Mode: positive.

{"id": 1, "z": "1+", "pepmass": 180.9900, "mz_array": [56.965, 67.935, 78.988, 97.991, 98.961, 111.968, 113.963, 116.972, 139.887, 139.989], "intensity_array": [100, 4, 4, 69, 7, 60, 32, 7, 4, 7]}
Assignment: Likely inorganic or metal-containing ion. Estimated probability 0.65. Retention 500 s.

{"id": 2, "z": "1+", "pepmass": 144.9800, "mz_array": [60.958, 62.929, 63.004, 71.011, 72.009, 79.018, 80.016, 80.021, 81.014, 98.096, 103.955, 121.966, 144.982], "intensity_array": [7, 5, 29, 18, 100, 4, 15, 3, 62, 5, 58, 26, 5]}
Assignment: Likely inorganic or metal-containing ion. This scan alone may not settle the call. Estimated probability 0.77. Retention 500 s.

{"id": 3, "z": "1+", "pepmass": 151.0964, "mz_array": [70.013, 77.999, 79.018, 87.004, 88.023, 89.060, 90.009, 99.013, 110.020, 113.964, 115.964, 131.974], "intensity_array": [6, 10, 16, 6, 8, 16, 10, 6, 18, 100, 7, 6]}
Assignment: Likely formula C6H14O4 ([M+H]+, ion C6H15O4+). Some main peaks are unassigned, so the spectrum may be mixed. Retention 501 s.

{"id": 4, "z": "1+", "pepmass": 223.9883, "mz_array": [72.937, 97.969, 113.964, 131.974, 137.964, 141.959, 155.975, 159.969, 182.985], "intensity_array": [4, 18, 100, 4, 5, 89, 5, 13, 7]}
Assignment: Likely inorganic or metal-containing ion. Estimated probability 0.80. Retention 496 s.

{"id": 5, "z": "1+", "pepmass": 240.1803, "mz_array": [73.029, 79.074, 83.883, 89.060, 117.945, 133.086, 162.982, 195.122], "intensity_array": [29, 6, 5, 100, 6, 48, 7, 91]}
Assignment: [M+NH4]+ of C10H22O5; a weak lead is 3,6,9,12-Tetraoxatetradecan-1-ol, CCOCCOCCOCCOCCO or something close to it. Likely class: Organooxygen compounds. Estimated probability 0.52. Retention 517 s.
Possible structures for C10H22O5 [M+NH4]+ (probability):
44% 3,6,9,12-Tetraoxatetradecan-1-ol, CCOCCOCCOCCOCCO
56% something else
Fragment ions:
195.122 = C8H19O5+
89.060 = C4H9O2+
73.029 = C3H5O2+

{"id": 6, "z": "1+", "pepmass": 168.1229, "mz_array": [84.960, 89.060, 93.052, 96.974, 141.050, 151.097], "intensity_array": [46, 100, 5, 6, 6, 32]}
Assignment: [M+NH4]+ of C6H14O4; a weak lead is Triethylene glycol, OCCOCCOCCO or something close to it. Likely class: Organooxygen compounds. Estimated probability 0.52. Retention 536 s.
Possible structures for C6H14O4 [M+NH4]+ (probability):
47% Triethylene glycol, OCCOCCOCCO
53% something else
Fragment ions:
151.097 = C6H15O4+
89.060 = C4H9O2+

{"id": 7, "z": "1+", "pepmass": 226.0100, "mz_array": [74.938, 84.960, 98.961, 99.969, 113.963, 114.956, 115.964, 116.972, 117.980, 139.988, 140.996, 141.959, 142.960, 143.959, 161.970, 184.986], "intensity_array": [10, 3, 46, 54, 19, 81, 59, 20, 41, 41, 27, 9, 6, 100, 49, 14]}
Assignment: Likely inorganic or metal-containing ion. Estimated probability 0.80. Retention 494 s.

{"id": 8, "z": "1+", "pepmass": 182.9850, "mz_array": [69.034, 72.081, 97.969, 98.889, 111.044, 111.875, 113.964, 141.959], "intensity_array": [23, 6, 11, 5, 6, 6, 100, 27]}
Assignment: Best ion formula, uncertain: C4H6N2NaOP2+. Estimated probability 0.66. Retention 542 s.
Fragment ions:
141.959 = C2H3NNaOP2+

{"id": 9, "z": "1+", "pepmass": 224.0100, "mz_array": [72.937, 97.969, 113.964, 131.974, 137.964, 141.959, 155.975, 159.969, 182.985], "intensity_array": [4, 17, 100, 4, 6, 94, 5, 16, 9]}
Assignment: Likely inorganic or metal-containing ion. Estimated probability 0.80. Retention 495 s.

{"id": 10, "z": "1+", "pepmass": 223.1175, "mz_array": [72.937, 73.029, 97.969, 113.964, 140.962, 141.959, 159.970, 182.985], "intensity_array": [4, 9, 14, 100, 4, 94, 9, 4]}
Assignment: Best ion formula, uncertain: C9H19O6+. Some main peaks are unassigned, so the spectrum may be mixed. Retention 503 s.

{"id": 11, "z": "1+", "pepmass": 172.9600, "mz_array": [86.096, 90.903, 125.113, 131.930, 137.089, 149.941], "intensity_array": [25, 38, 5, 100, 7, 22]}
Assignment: Likely inorganic or metal-containing ion. Estimated probability 0.80. Retention 494 s.

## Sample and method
Source given for the study: environmental samples
Acquired on: Q Exactive
Preparation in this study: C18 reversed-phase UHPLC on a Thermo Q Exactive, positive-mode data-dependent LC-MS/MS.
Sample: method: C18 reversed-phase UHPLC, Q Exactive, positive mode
Data set: EMP 500 Metabolomics
Tags: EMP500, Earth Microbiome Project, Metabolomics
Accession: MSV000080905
